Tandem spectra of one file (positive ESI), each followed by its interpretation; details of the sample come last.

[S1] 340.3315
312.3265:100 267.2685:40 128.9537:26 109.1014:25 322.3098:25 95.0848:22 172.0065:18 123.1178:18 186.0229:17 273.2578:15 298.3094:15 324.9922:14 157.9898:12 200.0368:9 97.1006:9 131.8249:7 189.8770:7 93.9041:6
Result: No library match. Candidate ion formulas, none certain: C20H42N3O+ 0.10. By mass alone: 109.1014 C8H13+, 97.1006 C7H13+. It comes off at 24.3 min.

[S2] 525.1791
469.1199:100[C21H27O8P2+] 525.1829:91[C25H35O8P2+ precursor] 239.0480:58[C11H12O4P+] 470.1234:24 413.0572:22[C17H19O8P2+] 337.0257:21 141.0708:18[C11H9+] 227.0483:15 283.1108:9[C14H20O4P+] 393.0888:8[C22H18O5P+] 159.0814:7[C11H11O+] 240.0513:7 169.0771:6 295.1110:6[C22H15O+] 175.0164:5[C6H8O4P+] 414.0605:4 313.1216:4 221.0376:3
Result: Likely formula C25H34O8P2 ([M+H]+, ion C25H35O8P2+). Confidence 0.75. It comes off at 23.1 min.
Structure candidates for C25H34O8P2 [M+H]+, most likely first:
  CC(C)(C)c1ccc(OP2(=O)OCC3(CO2)COP(=O)(Oc2ccc(C(C)(C)C)cc2)OC3)cc1 (in silico) (0.12)
  CC(C)(C)c1ccccc1OP1(=O)OCC2(CO1)COP(=O)(Oc1ccccc1C(C)(C)C)OC2 (in silico) (0.05)
  not listed (0.83)

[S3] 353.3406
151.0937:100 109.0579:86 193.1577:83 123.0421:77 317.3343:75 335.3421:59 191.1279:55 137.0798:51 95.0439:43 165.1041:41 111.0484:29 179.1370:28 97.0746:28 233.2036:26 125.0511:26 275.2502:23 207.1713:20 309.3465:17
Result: Composition C23H45O2+; not identified further. This scan alone may not settle the call. Some main peaks are unassigned, so the spectrum may be mixed. It comes off at 23.6 min.

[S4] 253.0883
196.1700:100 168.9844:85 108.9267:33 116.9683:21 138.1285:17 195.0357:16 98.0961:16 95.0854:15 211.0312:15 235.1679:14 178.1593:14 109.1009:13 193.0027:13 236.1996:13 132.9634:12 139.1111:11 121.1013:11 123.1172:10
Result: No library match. No confident formula. By mass alone: 123.1172 C9H15+, 121.1013 C9H13+, 109.1009 C8H13+, 95.0854 C7H11+. It comes off at 27.5 min.

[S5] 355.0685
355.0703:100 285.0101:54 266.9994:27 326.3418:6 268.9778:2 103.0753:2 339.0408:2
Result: Likely siloxane background ion. Confidence 0.95. It comes off at 25.0 min.

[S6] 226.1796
226.1798:100[C13H24NO2+ precursor] 191.1796:82 209.1903:74 173.1327:30[C13H17+] 208.1697:24[C13H22NO+] 209.1538:20[C13H21O2+] 135.1170:18[C10H15+] 163.1483:17[C12H19+] 95.0854:16[C7H11+] 167.1542:15 114.0913:15[C6H12NO+] 128.1071:14[C7H14NO+] 121.1013:13[C9H13+] 109.1011:13[C8H13+] 149.1326:13[C11H17+] 107.0854:12[C8H11+] 97.1010:12[C7H13+] 180.1750:11[C12H22N+]
Result: Composition C13H24NO2+; not identified further. This scan alone may not settle the call. Confidence 0.97. It comes off at 26.6 min.

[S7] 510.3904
510.3921:100[C26H57NO6P+ precursor] 104.1070:97[C5H14NO+] 184.0736:15[C5H15NO4P+] 167.9801:11 449.2407:8
Result: Tentatively the lipid LPC O-18:0 (C26H56NO6P, [M+H]+). Confidence 0.68. It comes off at 26.0 min.

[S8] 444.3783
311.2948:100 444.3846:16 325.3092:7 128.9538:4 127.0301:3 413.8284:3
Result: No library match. Candidate ion formulas, none certain: C24H50N3O4+ 0.18. It comes off at 26.2 min.

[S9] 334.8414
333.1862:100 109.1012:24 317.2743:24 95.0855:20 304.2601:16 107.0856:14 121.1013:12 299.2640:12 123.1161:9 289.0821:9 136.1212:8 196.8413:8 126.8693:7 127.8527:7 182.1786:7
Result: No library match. No confident formula. By mass alone: 121.1013 C9H13+, 109.1012 C8H13+, 107.0856 C8H11+, 95.0855 C7H11+. It comes off at 24.9 min.

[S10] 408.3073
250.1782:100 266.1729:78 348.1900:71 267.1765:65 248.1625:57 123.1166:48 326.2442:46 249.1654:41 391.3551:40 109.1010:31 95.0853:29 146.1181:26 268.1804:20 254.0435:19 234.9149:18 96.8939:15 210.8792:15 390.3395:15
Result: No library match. No confident formula. By mass alone: 146.1181 C7H16NO2+, 123.1166 C9H15+, 109.1010 C8H13+, 95.0853 C7H11+. It comes off at 26.5 min.

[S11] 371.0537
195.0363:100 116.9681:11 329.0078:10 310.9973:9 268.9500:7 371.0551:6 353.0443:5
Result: Likely metal adduct ion. Confidence 0.78. It comes off at 26.5 min.

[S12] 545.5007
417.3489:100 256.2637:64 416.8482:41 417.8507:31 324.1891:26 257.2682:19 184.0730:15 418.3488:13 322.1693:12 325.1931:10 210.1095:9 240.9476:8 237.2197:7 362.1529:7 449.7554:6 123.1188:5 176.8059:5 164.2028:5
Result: Ion formula probably C33H66N2NaO2+. This ion alone may not settle the call. It comes off at 23.7 min.

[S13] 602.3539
384.1529:100[C18H23N3NaO5+] 165.9134:37 320.1555:9 392.3125:7 219.1448:6 241.1392:6 584.4215:4 321.2289:4 461.4183:3
Result: [M+Na]+ of C34H49N3O5, probably Cn1c(=O)n(Cc2cc(C(C)(C)C)c(O)c(C(C)(C)C)c2)c(=O)n(Cc2cc(C(C)(C)C)c(O)c(C(C)(C)C)c2)c1=O. This scan alone may not settle the call. Confidence 0.73. It comes off at 25.6 min.
Structure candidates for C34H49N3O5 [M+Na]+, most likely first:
  Cn1c(=O)n(Cc2cc(C(C)(C)C)c(O)c(C(C)(C)C)c2)c(=O)n(Cc2cc(C(C)(C)C)c(O)c(C(C)(C)C)c2)c1=O (0.73)
  not listed (0.27)

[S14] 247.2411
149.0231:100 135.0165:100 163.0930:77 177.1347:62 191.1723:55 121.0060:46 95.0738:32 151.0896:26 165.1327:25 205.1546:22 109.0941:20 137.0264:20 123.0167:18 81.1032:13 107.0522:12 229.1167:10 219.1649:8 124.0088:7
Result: Composition C18H31+; not identified further. This scan alone may not settle the call. Some main peaks are unassigned, so the spectrum may be mixed. It comes off at 27.4 min.

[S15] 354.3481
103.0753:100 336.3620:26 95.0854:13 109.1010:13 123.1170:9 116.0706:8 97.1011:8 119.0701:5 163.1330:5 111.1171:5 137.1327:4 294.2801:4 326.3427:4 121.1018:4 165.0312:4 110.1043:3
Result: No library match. No confident formula. By mass alone: 123.1170 C9H15+, 119.0701 C5H11O3+, 116.0706 C5H10NO2+, 109.1010 C8H13+, 103.0753 C5H11O2+, 97.1011 C7H13+, 95.0854 C7H11+. It comes off at 27.1 min.

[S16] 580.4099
496.3535:100[C30H46N3O3+] 440.2912:36[C26H38N3O3+] 412.2961:24[C25H38N3O2+]
Result: Ion formula probably C35H54N3O4+. Confidence 0.64. It comes off at 26.6 min.

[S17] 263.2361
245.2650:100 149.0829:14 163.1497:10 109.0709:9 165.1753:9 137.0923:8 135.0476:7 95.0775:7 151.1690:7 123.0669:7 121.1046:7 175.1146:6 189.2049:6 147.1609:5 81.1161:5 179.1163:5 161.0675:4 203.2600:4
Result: Composition C18H31O+; not identified further. This scan alone may not settle the call. Some main peaks are unassigned, so the spectrum may be mixed. It comes off at 27.5 min.

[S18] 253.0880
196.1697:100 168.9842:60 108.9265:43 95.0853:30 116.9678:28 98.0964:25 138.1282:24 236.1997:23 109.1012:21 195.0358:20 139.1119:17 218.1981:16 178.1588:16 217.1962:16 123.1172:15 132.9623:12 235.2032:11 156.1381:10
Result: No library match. No confident formula. By mass alone: 139.1119 C9H15O+, 123.1172 C9H15+, 109.1012 C8H13+, 95.0853 C7H11+. It comes off at 26.1 min.

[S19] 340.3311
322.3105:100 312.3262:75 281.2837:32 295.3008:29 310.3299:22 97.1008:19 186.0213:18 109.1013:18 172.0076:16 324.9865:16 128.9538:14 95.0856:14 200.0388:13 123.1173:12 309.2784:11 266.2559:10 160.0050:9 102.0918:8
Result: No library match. No confident formula. By mass alone: 123.1173 C9H15+, 109.1013 C8H13+, 102.0918 C5H12NO+, 97.1008 C7H13+, 95.0856 C7H11+. It comes off at 25.5 min.

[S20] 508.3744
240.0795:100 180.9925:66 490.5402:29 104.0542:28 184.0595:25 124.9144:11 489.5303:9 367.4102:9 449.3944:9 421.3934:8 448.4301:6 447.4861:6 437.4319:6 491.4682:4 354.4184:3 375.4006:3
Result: Ion formula probably C26H55NO6P+. It comes off at 25.2 min.

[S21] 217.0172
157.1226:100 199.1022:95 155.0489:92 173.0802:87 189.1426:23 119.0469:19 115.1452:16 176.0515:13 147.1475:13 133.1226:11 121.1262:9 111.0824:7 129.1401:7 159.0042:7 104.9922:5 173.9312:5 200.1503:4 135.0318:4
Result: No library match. No confident formula. It comes off at 25.3 min.

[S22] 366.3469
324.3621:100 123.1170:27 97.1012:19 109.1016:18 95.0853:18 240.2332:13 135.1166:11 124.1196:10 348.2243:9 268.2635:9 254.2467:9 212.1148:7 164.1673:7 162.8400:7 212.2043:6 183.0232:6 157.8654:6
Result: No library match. No confident formula. By mass alone: 135.1166 C10H15+, 123.1170 C9H15+, 109.1016 C8H13+, 97.1012 C7H13+, 95.0853 C7H11+. It comes off at 26.1 min.

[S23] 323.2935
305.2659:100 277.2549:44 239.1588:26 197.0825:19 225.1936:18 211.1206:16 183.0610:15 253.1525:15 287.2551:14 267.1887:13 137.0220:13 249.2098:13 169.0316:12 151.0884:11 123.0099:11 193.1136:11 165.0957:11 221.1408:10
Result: Composition C21H39O2+; not identified further. This scan alone may not settle the call. Some main peaks are unassigned, so the spectrum may be mixed. It comes off at 27.7 min.

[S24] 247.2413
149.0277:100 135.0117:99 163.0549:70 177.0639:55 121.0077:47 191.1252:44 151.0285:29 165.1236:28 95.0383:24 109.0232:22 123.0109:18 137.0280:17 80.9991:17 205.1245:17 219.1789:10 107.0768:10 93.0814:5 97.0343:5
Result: Composition C18H31+; not identified further. This scan alone may not settle the call. Some main peaks are unassigned, so the spectrum may be mixed. It comes off at 25.4 min.

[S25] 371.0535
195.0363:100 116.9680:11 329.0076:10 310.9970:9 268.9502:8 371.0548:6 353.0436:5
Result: Likely metal adduct ion. Confidence 0.78. It comes off at 27.5 min.

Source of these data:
Sample origin: Homo sapiens
Instrument: LTQ Orbitrap Velos
Study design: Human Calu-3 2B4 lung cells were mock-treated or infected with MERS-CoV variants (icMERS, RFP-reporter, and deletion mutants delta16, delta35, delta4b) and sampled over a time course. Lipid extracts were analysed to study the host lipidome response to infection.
Run details: material: Calu-3 2B4 cells; time: 12 hours; method: lipidomics, positive mode; treatment: MERS-CoV delta4b mutant infection
Dataset: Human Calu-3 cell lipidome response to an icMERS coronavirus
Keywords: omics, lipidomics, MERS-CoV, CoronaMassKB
